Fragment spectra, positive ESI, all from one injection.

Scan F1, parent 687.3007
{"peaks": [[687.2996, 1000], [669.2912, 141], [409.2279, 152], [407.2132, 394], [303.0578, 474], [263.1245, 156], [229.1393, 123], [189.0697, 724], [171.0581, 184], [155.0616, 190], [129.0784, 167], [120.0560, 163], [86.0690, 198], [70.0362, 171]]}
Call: Ion formula probably C34H48NaO13+. A better scan would help confirm this. Elutes at 237 s.

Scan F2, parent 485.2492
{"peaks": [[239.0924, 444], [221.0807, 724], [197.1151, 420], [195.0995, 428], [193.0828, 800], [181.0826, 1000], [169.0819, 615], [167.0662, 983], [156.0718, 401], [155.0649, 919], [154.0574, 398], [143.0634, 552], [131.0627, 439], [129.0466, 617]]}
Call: Formula: undetermined. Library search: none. Elutes at 261 s.

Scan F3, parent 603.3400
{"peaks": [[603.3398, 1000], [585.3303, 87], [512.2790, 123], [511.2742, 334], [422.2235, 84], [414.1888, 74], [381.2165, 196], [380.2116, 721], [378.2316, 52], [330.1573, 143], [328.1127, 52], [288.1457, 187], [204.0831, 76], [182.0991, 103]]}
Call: Formula: undetermined. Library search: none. Elutes at 269 s.

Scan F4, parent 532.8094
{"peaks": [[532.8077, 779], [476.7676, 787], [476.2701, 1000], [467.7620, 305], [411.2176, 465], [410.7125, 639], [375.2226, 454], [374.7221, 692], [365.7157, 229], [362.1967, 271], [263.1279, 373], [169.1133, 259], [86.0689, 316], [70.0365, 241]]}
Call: Formula: undetermined. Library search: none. Elutes at 328 s.

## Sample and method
Organism listed for the study: Skin microbe isolates
MS platform: impact HD
Study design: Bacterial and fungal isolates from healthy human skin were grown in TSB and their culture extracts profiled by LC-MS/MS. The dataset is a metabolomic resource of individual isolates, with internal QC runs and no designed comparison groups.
Extract: SPE HLB, 100% MeOH elution
Setting: human skin isolate
Medium: TSB
Material: culture extract of skin isolate
Title: Human Skin Microbiome Isolates
MassIVE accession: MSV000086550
